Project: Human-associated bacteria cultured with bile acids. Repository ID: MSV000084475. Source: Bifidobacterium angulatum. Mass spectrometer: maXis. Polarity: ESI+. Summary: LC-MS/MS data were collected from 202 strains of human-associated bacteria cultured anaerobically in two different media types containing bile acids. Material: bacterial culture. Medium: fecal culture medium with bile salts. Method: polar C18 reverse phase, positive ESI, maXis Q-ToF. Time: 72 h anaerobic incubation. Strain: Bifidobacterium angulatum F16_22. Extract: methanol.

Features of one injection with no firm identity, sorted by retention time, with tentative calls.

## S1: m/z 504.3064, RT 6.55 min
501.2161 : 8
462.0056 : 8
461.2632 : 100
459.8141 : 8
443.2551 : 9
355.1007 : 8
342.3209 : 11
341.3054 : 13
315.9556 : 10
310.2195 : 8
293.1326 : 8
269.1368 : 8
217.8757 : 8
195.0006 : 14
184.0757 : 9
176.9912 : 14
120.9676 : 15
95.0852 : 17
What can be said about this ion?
A weak lead: LPE 18:0, C23H48NO7P, [M+Na]+. Estimated probability 0.53.
Annotated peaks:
- m/z 95.0852 C7H11+
- m/z 120.9676 C2H2O4P+
- m/z 184.0757 C12H10NO+
- m/z 341.3054 C21H41O3+
- m/z 443.2551 C21H41NaO6P+ (C2H7NO lost)
- m/z 461.2632 C21H43NaO7P+ (C2H5N lost)

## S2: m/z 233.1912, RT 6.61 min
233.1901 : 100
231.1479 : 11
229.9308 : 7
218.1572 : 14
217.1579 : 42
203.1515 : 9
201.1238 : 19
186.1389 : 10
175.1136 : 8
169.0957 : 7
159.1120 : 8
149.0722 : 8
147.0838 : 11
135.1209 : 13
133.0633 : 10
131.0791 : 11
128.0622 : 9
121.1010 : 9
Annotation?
Composition C16H25O+; not identified further. A better scan would help confirm this.

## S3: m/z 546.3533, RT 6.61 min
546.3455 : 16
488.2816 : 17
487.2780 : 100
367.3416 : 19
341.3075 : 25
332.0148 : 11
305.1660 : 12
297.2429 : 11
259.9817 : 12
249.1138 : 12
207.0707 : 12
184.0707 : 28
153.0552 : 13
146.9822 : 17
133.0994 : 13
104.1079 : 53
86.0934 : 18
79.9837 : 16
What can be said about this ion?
A weak lead: LPC 18:0, C26H54NO7P, [M+Na]+. Estimated probability 0.58.
Annotated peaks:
- m/z 104.1079 C5H14NO+
- m/z 146.9822 C2H5NaO4P+
- m/z 153.0552 C8H9O3+
- m/z 249.1138 C14H17O4+
- m/z 297.2429 C18H33O3+
- m/z 487.2780 C23H45NaO7P+ (C3H9N lost)

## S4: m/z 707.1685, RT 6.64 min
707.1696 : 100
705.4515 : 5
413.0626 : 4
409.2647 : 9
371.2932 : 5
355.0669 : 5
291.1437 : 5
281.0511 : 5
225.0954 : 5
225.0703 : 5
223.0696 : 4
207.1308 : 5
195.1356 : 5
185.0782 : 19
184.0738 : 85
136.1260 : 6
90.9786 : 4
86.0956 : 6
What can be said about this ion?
Fragments with one fitting formula: 86.0956 C5H12N+.

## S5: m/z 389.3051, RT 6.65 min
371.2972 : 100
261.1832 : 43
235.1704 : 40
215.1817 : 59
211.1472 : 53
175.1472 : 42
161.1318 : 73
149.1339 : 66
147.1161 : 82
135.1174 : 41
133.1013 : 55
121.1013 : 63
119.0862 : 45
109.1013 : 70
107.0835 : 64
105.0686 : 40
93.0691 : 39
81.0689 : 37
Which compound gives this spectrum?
Composition C25H41O3+; not identified further. Likely class: Steroids and steroid derivatives. Estimated probability 1.00.
Ranked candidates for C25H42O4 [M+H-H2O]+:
- Methyl Deoxycholate, COC(=O)CCC(C)C1CCC2C3CCC4CC(O)CCC4(C)C3CC(O)C12C, p=0.23
- COC1CCC2(C)C(CCC3C2CC(O)C2(C)C(C(C)CCC(=O)O)CCC32)C1, p=0.03
- something else, p=0.74
Annotated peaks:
- m/z 93.0691 C7H9+
- m/z 109.1013 C8H13+
- m/z 119.0862 C9H11+
- m/z 121.1013 C9H13+
- m/z 133.1013 C10H13+
- m/z 135.1174 C10H15+
- m/z 147.1161 C11H15+
- m/z 161.1318 C12H17+
- m/z 175.1472 C13H19+
- m/z 211.1472 C16H19+
- m/z 235.1704 C15H23O2+

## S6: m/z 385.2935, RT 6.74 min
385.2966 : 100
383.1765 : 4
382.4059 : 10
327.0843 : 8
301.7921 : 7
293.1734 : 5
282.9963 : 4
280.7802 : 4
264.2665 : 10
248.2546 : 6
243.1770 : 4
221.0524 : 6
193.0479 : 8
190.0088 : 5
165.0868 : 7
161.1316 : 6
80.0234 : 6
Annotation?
Reads as siloxane background ion. A better scan would help confirm this. Estimated probability 0.87.

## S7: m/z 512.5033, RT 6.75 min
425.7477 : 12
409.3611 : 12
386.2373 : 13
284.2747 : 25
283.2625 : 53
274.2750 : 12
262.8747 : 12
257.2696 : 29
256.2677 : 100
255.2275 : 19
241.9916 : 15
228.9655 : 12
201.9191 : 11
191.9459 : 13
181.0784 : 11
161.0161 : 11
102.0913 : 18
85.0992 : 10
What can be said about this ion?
Tentative composition C32H66NO3+. Much of the strong signal is not assigned to this ion.

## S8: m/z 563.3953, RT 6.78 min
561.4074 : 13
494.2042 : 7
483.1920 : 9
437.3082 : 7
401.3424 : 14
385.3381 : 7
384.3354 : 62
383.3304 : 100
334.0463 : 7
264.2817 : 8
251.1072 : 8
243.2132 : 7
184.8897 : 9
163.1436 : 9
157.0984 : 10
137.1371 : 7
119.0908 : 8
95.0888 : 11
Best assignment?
Tentative composition C33H55O7+. Estimated probability 0.90.
Ranked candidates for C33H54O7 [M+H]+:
- CC(C)CCCC(C)C1CCC2C3CCC4=CC(=O)CCC4(COC4OC(CO)C(O)C(O)C4O)C3CCC12C, p=0.06
- CC(C)CCCC(C)C1CCC2C3C(=O)C=C4CC(OC5OC(CO)C(O)C(O)C5O)CCC4(C)C3CCC12C (in silico), p=0.04
- something else, p=0.90
Annotated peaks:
- m/z 251.1072 C17H15O2+
- m/z 383.3304 C27H43O+
- m/z 401.3424 C27H45O2+
